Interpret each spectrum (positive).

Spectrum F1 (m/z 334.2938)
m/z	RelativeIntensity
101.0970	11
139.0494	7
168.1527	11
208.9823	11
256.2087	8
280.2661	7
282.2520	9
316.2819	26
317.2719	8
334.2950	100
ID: Ion formula probably C18H40NO4+. Retention 5.1 min.

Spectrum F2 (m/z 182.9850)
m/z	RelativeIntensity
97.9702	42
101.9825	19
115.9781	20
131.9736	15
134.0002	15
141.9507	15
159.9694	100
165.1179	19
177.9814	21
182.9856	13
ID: Reads as inorganic or metal-containing ion. Confidence 0.80. Retention 5.1 min.

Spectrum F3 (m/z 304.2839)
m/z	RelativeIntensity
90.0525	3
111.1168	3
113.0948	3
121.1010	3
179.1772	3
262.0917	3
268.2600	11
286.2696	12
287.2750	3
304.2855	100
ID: Ion formula probably C17H38NO3+. This scan alone may not settle the call. Retention 5.1 min.

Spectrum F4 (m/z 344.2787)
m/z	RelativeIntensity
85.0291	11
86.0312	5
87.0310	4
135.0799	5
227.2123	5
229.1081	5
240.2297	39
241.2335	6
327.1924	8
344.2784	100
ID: Ion formula probably C19H38NO4+. Retention 5.1 min.

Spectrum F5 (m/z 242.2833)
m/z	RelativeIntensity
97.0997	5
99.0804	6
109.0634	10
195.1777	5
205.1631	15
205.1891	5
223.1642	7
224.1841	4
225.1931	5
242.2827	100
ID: Ion formula probably C16H36N+. Retention 5.1 min.

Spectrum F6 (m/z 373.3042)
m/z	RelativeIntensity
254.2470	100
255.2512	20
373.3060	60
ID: Tentatively CCCCCCCCCCCCCC(=O)NCCN(CCO)CC(=O)O or a related isomer (C20H40N2O4, [M+H]+). Likely class: Carboxylic acids and derivatives. Confidence 0.60. Retention 5.1 min.
Possible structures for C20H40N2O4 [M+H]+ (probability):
  60% CCCCCCCCCCCCCC(=O)NCCN(CCO)CC(=O)O
  40% something else
Assigned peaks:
  254.2470 = C16H32NO+
  373.3060 = C20H41N2O4+ precursor

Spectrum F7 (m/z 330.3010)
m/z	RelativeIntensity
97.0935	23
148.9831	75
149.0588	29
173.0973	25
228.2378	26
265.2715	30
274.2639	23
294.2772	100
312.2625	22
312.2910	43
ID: Ion formula probably C19H40NO3+. Much of the strong signal is not assigned to this ion. Retention 5.2 min.

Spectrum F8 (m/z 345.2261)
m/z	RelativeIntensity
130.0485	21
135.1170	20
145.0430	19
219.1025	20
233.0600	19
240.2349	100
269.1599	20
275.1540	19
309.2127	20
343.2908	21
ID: Ion formula probably C18H33O6+. This scan alone may not settle the call. Much of the strong signal is not assigned to this ion. Retention 5.2 min.

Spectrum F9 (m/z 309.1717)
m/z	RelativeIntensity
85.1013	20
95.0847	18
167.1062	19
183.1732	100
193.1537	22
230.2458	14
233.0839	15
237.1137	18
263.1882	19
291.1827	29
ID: Ion formula probably C14H29O5S+. This scan alone may not settle the call. Confidence 0.71. Retention 5.2 min.
Possible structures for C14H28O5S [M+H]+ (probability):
  22% 2-dodecanoyloxyethanesulfonic acid, CCCCCCCCCCCC(=O)OCCS(=O)(=O)O
  3% 2-hydroxyethylsulfonyl dodecanoate, CCCCCCCCCCCC(=O)OS(=O)(=O)CCO
  75% something else
Assigned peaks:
  85.1013 = C6H13+
  95.0847 = C7H11+
  167.1062 = C10H15O2+
  183.1732 = C12H23O+
  237.1137 = C10H21O4S+ loss of C4H8O

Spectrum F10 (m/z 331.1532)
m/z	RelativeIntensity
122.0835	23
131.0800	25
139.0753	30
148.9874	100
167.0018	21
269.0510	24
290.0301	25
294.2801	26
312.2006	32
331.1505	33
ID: Ion formula probably C14H28NaO5S+. This scan alone may not settle the call. Retention 5.2 min.

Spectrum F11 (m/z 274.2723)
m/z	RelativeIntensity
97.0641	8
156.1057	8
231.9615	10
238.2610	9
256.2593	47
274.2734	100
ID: Ion formula probably C16H36NO2+. This scan alone may not settle the call. Retention 5.2 min.

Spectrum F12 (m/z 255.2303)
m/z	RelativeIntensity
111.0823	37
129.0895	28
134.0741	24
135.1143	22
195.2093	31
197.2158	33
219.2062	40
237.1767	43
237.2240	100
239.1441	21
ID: Composition C16H31O2+; not identified further. This scan alone may not settle the call. Much of the strong signal is not assigned to this ion. Retention 5.2 min.

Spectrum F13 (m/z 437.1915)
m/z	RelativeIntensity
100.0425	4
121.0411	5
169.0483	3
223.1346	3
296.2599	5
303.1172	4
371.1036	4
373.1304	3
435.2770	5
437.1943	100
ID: Ion formula probably C24H30NaO6+. This scan alone may not settle the call. Retention 5.2 min.

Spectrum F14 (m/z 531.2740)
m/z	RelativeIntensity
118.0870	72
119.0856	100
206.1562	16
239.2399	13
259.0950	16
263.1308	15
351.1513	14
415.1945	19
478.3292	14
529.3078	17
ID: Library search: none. No formula scored well. By mass alone: 119.0856 C9H11+, 118.0870 C5H12NO2+. Retention 5.2 min.

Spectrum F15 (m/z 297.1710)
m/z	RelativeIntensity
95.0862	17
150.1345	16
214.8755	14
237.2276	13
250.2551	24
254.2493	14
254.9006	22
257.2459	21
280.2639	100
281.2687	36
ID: Ion formula probably C16H25O5+. The call may need more than this one scan. Much of the strong signal is not assigned to this ion. Retention 5.2 min.

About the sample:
Species: Homo sapiens
Instrument: maXis
Preparation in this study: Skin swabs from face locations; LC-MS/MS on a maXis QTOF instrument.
Run details: time: day 14, 88 hours after use; material: facial skin swab; treatment: Colgate facial cleanser
Title: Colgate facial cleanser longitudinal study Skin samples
